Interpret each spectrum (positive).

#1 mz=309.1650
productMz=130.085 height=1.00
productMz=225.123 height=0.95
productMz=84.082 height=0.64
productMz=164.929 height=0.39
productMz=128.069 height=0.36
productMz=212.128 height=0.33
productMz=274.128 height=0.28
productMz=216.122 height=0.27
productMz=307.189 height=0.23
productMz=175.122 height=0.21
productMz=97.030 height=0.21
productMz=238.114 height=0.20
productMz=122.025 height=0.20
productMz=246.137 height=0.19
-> Ion formula probably C12H25N2O7+. Retention 15 s.

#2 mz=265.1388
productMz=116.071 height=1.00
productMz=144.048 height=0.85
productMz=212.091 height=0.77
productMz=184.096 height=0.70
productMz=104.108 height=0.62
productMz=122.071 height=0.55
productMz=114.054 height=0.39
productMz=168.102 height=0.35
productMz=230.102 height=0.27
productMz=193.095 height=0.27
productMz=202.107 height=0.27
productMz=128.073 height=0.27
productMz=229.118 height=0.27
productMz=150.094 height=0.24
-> Ion formula probably C10H21N2O6+. A better scan would help confirm this. Confidence 0.78. Retention 15 s.
Annotated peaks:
m/z 114.054 C5H8NO2+
m/z 116.071 C5H10NO2+
m/z 168.102 C9H14NO2+ (CH7NO4 lost)
m/z 184.096 C9H14NO3+ (CH7NO3 lost)
m/z 202.107 C9H16NO4+ (CH5NO2 lost)
m/z 212.091 C10H14NO4+ (2 H2O + NH3 lost)
m/z 229.118 C10H17N2O4+ (2 H2O lost)
m/z 230.102 C10H16NO5+ (H2O + NH3 lost)

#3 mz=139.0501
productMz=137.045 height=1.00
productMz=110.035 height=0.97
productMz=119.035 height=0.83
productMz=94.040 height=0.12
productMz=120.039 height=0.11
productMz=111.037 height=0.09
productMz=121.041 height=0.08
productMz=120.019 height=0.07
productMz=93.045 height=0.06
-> Ion formula probably C6H7N2O2+. A better scan would help confirm this. Much of the strong signal is not assigned to this ion. Retention 21 s.

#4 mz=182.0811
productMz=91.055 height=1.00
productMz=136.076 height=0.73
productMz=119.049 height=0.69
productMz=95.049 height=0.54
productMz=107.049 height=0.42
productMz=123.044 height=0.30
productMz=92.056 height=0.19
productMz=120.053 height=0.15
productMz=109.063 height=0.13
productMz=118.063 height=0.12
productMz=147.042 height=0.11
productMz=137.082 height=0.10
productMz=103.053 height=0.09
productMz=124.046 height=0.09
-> [M+H]+ of C9H11NO3, probably Tyrosine, NC(Cc1ccc(O)cc1)C(=O)O. Likely class: Carboxylic acids and derivatives. Confidence 0.87. Retention 22 s.
Annotated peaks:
m/z 91.055 C7H7+ benzyl/tropylium
m/z 95.049 C6H7O+ (*c1ccc(O)cc1)
m/z 107.049 C7H7O+ hydroxybenzyl
m/z 119.049 C8H7O+ (CH5NO2 lost)
m/z 123.044 C7H7O2+ (C2H5NO lost)
m/z 136.076 C8H10NO+ tyrosine immonium
Chance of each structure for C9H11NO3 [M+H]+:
Tyrosine, NC(Cc1ccc(O)cc1)C(=O)O 0.87
other 0.13

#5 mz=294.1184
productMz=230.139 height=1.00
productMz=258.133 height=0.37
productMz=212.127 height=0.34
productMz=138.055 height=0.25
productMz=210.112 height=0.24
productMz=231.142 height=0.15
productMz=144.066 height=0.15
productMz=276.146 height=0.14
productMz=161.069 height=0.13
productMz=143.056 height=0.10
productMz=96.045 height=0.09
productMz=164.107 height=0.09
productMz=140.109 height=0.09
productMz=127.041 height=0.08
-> The ion is C11H20NO8+. Retention 24 s.

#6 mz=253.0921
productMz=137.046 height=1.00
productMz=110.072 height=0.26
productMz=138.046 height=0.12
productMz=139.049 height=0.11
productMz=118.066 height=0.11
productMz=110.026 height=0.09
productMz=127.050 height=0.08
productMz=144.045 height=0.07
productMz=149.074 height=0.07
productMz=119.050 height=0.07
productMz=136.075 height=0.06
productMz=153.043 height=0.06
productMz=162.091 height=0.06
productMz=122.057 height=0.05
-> Likely formula C10H12N4O4 ([M+H]+, ion C10H13N4O4+). A better scan would help confirm this. Confidence 0.79. Retention 25 s.
Annotated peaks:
m/z 110.072 C5H8N3+
m/z 118.066 C8H8N+
m/z 119.050 C8H7O+
m/z 127.050 C5H7N2O2+
m/z 136.075 C8H10NO+
m/z 137.046 C5H5N4O+
m/z 144.045 C9H6NO+
Chance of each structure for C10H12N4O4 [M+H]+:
Deoxyinosine, O=c1[nH]cnc2c1ncn2C1CC(O)C(CO)O1 0.23
O=c1[nH]cnc2c1ncn2C1OC(CO)CC1O 0.10
O=c1[nH]cnc2c1ncn2C1COC(CO)C1O 0.06
other 0.61

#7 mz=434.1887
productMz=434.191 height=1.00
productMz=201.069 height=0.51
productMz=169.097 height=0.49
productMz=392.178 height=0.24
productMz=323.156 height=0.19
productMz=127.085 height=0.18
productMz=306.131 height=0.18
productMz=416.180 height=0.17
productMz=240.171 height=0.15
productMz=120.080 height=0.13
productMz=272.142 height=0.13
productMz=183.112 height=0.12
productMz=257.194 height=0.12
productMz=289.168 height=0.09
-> Likely formula C17H31N5O4S2 ([M+H]+, ion C17H32N5O4S2+). A better scan would help confirm this. Confidence 0.78. Retention 27 s.
Annotated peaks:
m/z 120.080 C8H10N+
m/z 169.097 C8H13N2O2+
m/z 183.112 C9H15N2O2+
m/z 240.171 C12H22N3O2+
m/z 272.142 C12H22N3O2S+
m/z 289.168 C12H25N4O2S+
m/z 306.131 C12H24N3O2S2+
m/z 323.156 C12H27N4O2S2+
m/z 392.178 C15H30N5O3S2+ (C2H2O lost)
m/z 416.180 C17H30N5O3S2+ (H2O lost)
m/z 434.191 precursor

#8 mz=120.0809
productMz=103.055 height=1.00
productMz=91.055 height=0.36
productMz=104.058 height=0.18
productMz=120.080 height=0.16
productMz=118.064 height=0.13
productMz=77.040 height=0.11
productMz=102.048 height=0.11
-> The ion is C8H10N+. A better scan would help confirm this. Confidence 0.97. Retention 28 s.
Annotated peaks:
m/z 103.055 C8H7+ (NH3 lost)
m/z 120.080 precursor

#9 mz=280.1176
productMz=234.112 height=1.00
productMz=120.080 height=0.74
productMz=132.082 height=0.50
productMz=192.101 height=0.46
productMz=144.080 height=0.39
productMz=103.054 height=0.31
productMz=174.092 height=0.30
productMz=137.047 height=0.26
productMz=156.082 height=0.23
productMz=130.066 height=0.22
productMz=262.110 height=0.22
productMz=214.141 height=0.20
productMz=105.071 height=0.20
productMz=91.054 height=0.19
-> Likely formula C14H17NO5 ([M+H]+, ion C14H18NO5+). Confidence 0.80. Retention 30 s.
Annotated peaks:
m/z 91.054 C7H7+
m/z 103.054 C8H7+
m/z 120.080 C8H10N+
m/z 137.047 C7H7NO2+•
m/z 144.080 C10H10N+
m/z 174.092 C11H12NO+
m/z 192.101 C11H14NO2+ (C3H4O3 lost)
m/z 234.112 C13H16NO3+ (CH2O2 lost)

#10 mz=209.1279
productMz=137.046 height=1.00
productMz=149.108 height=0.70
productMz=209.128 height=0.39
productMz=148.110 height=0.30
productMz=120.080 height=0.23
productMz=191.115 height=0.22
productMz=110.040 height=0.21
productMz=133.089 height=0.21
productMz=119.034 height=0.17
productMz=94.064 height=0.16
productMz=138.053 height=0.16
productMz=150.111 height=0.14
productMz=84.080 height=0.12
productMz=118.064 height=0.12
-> Ion formula probably C11H17N2O2+. Retention 34 s.

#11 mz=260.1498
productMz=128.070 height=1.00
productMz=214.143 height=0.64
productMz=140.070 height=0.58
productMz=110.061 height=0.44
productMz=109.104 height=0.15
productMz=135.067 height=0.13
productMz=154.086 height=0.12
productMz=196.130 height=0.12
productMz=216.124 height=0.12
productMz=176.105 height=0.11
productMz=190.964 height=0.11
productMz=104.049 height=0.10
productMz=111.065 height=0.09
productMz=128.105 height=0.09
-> Likely formula C12H21NO5 ([M+H]+, ion C12H22NO5+). Confidence 0.76. Retention 34 s.
Annotated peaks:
m/z 104.049 C7H6N+
m/z 110.061 C6H8NO+
m/z 128.070 C6H10NO2+
m/z 135.067 C8H9NO+•
m/z 140.070 C7H10NO2+
m/z 154.086 C8H12NO2+
m/z 214.143 C11H20NO3+ (CH2O2 lost)

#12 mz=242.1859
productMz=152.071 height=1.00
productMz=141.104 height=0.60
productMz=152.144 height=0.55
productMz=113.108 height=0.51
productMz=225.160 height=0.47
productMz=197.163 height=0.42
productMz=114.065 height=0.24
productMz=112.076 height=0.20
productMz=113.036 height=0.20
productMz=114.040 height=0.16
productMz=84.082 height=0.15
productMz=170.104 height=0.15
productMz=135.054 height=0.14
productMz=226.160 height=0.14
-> The ion is C12H24N3O2+. A better scan would help confirm this. Retention 36 s.

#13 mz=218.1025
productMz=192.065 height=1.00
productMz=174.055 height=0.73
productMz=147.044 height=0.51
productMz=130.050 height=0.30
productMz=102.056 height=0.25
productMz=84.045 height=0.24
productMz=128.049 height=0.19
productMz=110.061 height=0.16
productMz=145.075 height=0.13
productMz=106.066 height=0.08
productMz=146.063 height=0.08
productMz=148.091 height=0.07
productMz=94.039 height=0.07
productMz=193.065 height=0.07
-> Fragments with one fitting formula: 130.050 C5H8NO3+, 94.039 C4H4N3+, 84.045 C4H6NO+. Retention 41 s.

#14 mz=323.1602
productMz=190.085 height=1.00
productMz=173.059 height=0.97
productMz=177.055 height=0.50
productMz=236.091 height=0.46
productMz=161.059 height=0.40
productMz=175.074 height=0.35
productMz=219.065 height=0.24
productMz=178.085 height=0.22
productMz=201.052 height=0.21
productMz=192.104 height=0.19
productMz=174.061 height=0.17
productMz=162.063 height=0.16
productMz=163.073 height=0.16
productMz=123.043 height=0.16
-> Formula candidates: C16H23N2O5+, score 0.33. Retention 42 s.

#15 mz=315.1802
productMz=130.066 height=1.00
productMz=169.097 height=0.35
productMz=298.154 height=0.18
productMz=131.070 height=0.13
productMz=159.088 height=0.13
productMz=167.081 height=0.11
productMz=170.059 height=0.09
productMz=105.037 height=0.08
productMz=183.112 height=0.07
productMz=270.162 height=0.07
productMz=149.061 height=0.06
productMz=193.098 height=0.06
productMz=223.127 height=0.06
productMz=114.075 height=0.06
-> Likely formula C17H22N4O2 ([M+H]+, ion C17H23N4O2+). A better scan would help confirm this. Confidence 0.85. Retention 43 s.
Annotated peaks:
m/z 130.066 C9H8N+
m/z 159.088 C5H11N4O2+
m/z 167.081 C8H11N2O2+
m/z 169.097 C8H13N2O2+
m/z 170.059 C11H8NO+
m/z 298.154 C17H20N3O2+ (NH3 lost)

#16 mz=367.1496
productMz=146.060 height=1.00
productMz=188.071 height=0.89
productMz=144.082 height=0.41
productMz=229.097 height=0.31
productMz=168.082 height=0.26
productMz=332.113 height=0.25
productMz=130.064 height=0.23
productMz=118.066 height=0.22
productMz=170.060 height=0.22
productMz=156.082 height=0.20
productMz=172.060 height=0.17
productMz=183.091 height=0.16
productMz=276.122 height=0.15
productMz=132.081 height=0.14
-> [M+H]+ of C17H22N2O7, probably 1-beta-D-Glucopyranosyl-L-tryptophan, NC(Cc1cn(C2OC(CO)C(O)C(O)C2O)c2ccccc12)C(=O)O. Likely class: Nucleoside and nucleotide analogues. Confidence 0.71. Retention 45 s.
Annotated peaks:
m/z 118.066 C8H8N+
m/z 130.064 C9H8N+ indolylmethyl (quinolinium)
m/z 132.081 C9H10N+
m/z 144.082 C10H10N+
m/z 146.060 C9H8NO+
m/z 170.060 C11H8NO+
m/z 172.060 C7H10NO4+
m/z 183.091 C12H11N2+
m/z 188.071 C11H10NO2+
m/z 229.097 C13H13N2O2+
m/z 276.122 C15H18NO4+ (C2H5NO3 lost)
m/z 332.113 C17H18NO6+ (H2O + NH3 lost)
Chance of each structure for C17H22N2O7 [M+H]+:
1-beta-D-Glucopyranosyl-L-tryptophan, NC(Cc1cn(C2OC(CO)C(O)C(O)C2O)c2ccccc12)C(=O)O 0.71
Tryptophan 2-C-mannoside, NC(Cc1c(C2OC(CO)C(O)C(O)C2O)[nH]c2ccccc12)C(=O)O 0.09
other 0.20

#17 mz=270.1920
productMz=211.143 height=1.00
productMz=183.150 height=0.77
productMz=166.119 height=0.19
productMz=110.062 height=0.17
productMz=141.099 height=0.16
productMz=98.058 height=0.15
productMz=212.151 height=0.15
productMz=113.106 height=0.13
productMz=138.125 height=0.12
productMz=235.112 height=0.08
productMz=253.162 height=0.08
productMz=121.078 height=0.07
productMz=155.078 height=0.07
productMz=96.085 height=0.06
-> Ion formula probably C12H24N5O2+. Likely class: Carboxylic acids and derivatives. Confidence 0.75. Retention 46 s.
Annotated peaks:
m/z 183.150 C10H19N2O+ (C2H5N3O lost)
m/z 211.143 C9H17N5O+•
m/z 212.151 C9H18N5O+ (C3H6O lost)
Chance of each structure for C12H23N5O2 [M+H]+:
cyclo(L-Leu-Arg), CC(C)CC1NC(=O)C(CCCNC(=N)N)NC1=O 0.15
other 0.85

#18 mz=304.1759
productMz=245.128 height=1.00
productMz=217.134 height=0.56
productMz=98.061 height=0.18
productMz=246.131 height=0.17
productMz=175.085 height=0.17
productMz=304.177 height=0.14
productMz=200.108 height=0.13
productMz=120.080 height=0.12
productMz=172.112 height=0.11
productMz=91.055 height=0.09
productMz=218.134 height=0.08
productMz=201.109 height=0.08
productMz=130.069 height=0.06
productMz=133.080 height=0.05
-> [M+H]+ of C15H21N5O2; probably N=C(N)NCCCC1NC(=O)C(Cc2ccccc2)NC1=O or a near isomer. Likely class: Carboxylic acids and derivatives. Confidence 0.72. Retention 47 s.
Annotated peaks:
m/z 91.055 C7H7+
m/z 172.112 C12H14N+
m/z 175.085 C8H9N5+•
m/z 200.108 C13H14NO+
m/z 217.134 C13H17N2O+ (C2H5N3O lost)
m/z 245.128 C14H17N2O2+ (CH5N3 lost)
m/z 304.177 precursor
Chance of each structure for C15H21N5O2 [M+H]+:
N=C(N)NCCCC1NC(=O)C(Cc2ccccc2)NC1=O 0.72
other 0.28

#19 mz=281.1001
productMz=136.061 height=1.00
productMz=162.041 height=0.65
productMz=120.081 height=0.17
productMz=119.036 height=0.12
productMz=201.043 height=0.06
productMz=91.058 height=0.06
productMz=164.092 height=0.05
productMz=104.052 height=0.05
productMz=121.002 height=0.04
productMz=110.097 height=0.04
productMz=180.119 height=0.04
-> Likely formula C10H12N6O4 ([M+H]+, ion C10H13N6O4+). A better scan would help confirm this. Confidence 0.81. Retention 56 s.
Annotated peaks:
m/z 110.097 C7H12N+
m/z 119.036 C5H3N4+
m/z 136.061 C5H6N5+
m/z 162.041 C6H4N5O+
Chance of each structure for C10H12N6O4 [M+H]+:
3-hydroxy-2-(7H-purin-6-ylcarbamoylamino)butanoic acid, CC(O)C(NC(=O)Nc1ncnc2nc[nH]c12)C(=O)O 0.19
5-(6-aminopurin-9-yl)-3,4-dihydroxyoxolane-2-carboxamide, NC(=O)C1OC(n2cnc3c(N)ncnc32)C(O)C1O 0.05
other 0.76

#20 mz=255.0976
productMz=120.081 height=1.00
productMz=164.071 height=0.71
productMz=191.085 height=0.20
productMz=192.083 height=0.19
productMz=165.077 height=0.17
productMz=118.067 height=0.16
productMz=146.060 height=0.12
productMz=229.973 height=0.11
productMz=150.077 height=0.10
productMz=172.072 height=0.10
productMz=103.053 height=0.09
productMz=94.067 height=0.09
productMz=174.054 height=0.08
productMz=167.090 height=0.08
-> Ion formula probably C11H15N2O5+. Confidence 0.58. Retention 59 s.
Annotated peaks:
m/z 103.053 C8H7+
m/z 120.081 C8H10N+
m/z 146.060 C9H8NO+
m/z 150.077 C5H12NO4+
m/z 164.071 C9H10NO2+ (C2H5NO3 lost)
m/z 174.054 C10H8NO2+ (CH7NO3 lost)

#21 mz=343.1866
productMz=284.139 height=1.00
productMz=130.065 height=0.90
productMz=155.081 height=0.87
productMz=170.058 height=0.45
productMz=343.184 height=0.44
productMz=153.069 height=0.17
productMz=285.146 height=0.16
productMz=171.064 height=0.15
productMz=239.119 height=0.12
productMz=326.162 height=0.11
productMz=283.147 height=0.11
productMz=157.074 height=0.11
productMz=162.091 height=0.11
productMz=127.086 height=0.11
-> Likely formula C17H22N6O2 ([M+H]+, ion C17H23N6O2+). A better scan would help confirm this. Confidence 0.71. Retention 60 s.
Annotated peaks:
m/z 127.086 C6H11N2O+
m/z 130.065 C9H8N+
m/z 153.069 C12H9+
m/z 155.081 C7H11N2O2+
m/z 162.091 C10H12NO+
m/z 170.058 C9H6N4+•
m/z 284.139 C16H18N3O2+ (CH5N3 lost)
m/z 285.146 C14H17N6O+ (C3H6O lost)
m/z 326.162 C17H20N5O2+ (NH3 lost)
m/z 343.184 precursor

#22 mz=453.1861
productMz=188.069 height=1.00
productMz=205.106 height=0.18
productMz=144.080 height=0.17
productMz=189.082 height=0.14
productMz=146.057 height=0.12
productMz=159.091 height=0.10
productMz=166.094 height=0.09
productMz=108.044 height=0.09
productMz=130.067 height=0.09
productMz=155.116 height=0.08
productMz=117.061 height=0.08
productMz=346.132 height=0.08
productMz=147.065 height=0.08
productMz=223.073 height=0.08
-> Fragments with one fitting formula: 159.091 C10H11N2+, 144.080 C10H10N+. Retention 64 s.

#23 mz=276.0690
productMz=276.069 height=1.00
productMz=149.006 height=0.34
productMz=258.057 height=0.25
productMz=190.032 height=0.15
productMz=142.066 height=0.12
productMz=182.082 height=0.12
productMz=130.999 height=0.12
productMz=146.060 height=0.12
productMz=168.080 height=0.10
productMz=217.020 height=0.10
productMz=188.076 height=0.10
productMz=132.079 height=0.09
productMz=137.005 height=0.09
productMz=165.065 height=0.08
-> Ion formula probably C14H14NO3S+. A better scan would help confirm this. Retention 64 s.

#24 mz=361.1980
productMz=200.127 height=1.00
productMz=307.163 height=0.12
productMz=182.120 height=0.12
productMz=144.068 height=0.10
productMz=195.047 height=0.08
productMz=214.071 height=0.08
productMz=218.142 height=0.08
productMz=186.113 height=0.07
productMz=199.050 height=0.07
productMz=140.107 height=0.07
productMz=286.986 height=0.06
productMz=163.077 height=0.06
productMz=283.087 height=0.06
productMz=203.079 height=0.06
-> Fragments with one fitting formula: 140.107 C8H14NO+. Retention 71 s.

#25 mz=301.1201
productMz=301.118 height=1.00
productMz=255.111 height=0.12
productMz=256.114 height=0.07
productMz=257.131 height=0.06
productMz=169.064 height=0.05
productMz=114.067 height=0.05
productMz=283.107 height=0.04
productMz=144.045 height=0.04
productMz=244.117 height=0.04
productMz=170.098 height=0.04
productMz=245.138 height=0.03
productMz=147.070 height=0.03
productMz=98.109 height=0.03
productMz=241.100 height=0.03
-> Precursor loses CO2 to 257.131, C2H4O2 to 241.100. Retention 71 s.

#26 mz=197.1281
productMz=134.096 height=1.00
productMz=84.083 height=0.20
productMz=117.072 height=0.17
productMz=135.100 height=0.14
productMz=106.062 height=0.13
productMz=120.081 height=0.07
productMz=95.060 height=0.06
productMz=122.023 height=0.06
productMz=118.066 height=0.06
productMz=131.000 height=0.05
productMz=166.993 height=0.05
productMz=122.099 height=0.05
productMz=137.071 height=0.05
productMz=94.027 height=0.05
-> The ion is C10H17N2O2+. A better scan would help confirm this. Confidence 0.98. Retention 75 s.
Annotated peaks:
m/z 95.060 C5H7N2+
m/z 118.066 C8H8N+ (C2H9NO2 lost)
m/z 120.081 C8H10N+ (C2H7NO2 lost)
m/z 134.096 C9H12N+ (CH5NO2 lost)
m/z 137.071 C7H9N2O+ (C3H8O lost)
Chance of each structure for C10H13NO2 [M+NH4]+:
CCc1ccc(CCOC=O)nc1 (in silico) 0.16
other 0.84

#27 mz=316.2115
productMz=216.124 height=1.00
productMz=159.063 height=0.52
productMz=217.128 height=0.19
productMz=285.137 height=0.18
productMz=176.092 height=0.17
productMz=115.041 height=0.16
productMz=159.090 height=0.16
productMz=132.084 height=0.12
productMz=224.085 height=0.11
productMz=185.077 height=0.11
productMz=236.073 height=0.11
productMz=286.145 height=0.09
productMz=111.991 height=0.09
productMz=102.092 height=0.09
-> Ion formula probably C16H30NO5+. Retention 78 s.

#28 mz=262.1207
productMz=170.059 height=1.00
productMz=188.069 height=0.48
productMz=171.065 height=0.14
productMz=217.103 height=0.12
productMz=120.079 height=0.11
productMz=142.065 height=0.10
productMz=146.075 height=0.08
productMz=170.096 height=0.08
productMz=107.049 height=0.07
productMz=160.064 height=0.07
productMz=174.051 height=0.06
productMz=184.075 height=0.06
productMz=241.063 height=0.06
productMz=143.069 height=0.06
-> Fragments with one fitting formula: 170.096 C12H12N+, 142.065 C10H8N+, 107.049 C7H7O+. Retention 90 s.

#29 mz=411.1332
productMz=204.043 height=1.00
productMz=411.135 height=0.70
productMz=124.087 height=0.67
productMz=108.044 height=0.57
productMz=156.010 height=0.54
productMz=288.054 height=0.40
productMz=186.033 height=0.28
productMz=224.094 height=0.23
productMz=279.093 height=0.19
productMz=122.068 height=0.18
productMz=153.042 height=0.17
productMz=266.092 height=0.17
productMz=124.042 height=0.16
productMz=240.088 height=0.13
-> Likely formula C17H22N4O6S ([M+H]+, ion C17H23N4O6S+). A better scan would help confirm this. Confidence 0.86. Retention 93 s.
Annotated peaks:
m/z 108.044 C6H6NO+
m/z 124.087 C6H10N3+
m/z 153.042 C5H5N4O2+
m/z 156.010 C4H4N4OS+•
m/z 186.033 C6H8N3O2S+
m/z 204.043 C6H10N3O3S+
m/z 266.092 C15H12N3O2+
m/z 279.093 C14H17NO3S+•
m/z 288.054 C11H14NO6S+
m/z 411.135 precursor
Chance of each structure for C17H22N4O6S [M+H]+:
Cc1cc(C)nc(NS(=O)(=O)c2ccc(NC3OCC(O)C(O)C3O)cc2)n1 (in silico) 0.13
Cc1cc(C)nc(NS(=O)(=O)c2ccc(NC3OC(CO)C(O)C3O)cc2)n1 (in silico) 0.03
other 0.84

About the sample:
Species: Mus musculus
MS platform: impact
Study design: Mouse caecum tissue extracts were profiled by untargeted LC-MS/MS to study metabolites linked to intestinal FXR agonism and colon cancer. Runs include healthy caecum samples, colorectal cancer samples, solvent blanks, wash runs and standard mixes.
Extract: methanol-water (1:1)
Material: caecum tissue
Method: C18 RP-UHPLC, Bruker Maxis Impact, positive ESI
Health: healthy
Dataset: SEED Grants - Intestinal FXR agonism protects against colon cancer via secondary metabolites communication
